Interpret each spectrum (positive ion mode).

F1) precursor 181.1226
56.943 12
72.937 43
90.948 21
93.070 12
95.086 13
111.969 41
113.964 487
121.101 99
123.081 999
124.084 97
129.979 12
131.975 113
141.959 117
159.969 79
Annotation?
Tentative composition C11H17O2+. This ion alone may not settle the call. Eluted at 2.5 min.

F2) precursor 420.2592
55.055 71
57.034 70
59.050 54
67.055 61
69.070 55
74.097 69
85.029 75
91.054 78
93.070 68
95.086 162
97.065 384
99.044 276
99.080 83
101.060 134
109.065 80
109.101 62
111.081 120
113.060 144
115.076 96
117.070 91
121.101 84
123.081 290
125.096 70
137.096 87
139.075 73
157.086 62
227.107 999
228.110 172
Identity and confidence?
Fragment formulas: 227.107 C15H15O2+, 97.065 C6H9O+. Ion C20H38NO8+, likely [M+NH4]+ of C20H34O8; structure open. Eluted at 3.7 min.

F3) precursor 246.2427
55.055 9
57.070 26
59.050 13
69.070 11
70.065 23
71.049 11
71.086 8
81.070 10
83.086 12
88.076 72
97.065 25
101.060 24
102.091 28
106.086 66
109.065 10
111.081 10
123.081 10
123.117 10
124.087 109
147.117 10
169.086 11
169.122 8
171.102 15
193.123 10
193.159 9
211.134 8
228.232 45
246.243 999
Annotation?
Losses from the precursor: H2O to 228.232. The ion is C14H32NO2+. Class: Fatty Acyls. Eluted at 3.7 min.

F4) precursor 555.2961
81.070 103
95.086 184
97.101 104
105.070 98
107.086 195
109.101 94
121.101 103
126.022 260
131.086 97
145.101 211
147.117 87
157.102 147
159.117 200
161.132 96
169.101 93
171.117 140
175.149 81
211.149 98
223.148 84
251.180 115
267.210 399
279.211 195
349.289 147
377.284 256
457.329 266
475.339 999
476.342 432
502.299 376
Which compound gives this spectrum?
Losses from the precursor: SO3 to 475.339. Ion C27H48NaO8S+, likely [M+Na]+ of C27H48O8S; structure open. Class: Steroids and steroid derivatives. This scan alone may not settle the call. Eluted at 4.1 min.
Possible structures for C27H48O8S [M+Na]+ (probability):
CC(C)C(O)CCC(C)C1CC(OS(=O)(=O)O)C2C3CC(O)C4(O)CC(O)CCC4(C)C3CCC12C: 0.06
5b-Cyprinol sulfate, CC(CCCC(CO)COS(=O)(=O)O)C1CCC2C3C(O)CC4CC(O)CCC4(C)C3CC(O)C12C: 0.03
CC(C)CCCC(C)C1C(OS(=O)(=O)O)C(O)C2C3CC(O)C4(O)CC(O)CCC4(C)C3CCC21C: 0.03
none of these: 0.88

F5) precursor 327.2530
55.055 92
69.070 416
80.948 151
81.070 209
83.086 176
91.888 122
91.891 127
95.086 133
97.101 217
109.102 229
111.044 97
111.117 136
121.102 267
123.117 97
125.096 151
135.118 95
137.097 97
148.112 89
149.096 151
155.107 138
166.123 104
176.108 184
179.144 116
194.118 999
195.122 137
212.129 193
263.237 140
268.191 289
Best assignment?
Losses from the precursor: CH2O2 + H2O to 263.237. Assigned ions: 121.102 C9H13+, 69.070 C5H9+. Ion C19H35O4+, likely [M+H]+ of C19H34O4; structure open. Eluted at 5.3 min.

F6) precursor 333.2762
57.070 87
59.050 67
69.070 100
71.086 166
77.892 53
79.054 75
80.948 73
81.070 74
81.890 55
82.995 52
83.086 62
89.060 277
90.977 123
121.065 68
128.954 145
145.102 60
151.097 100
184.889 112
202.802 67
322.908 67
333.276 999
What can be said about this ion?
Fragments: 71.086 C5H11+, 69.070 C5H9+, 57.070 C4H9+. A weak lead: FA 18:1 ethyl ester, C20H38O2, [M+Na]+. Eluted at 6.4 min.

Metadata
Source: Mus musculus
Acquired on: Q Exactive
Material: feces
Treatment: mono-colonized with Streptococcus mitis
Dataset: Mono-Colonized GF Reporter Mice
Keywords: Germ-free, Mouse
Accession: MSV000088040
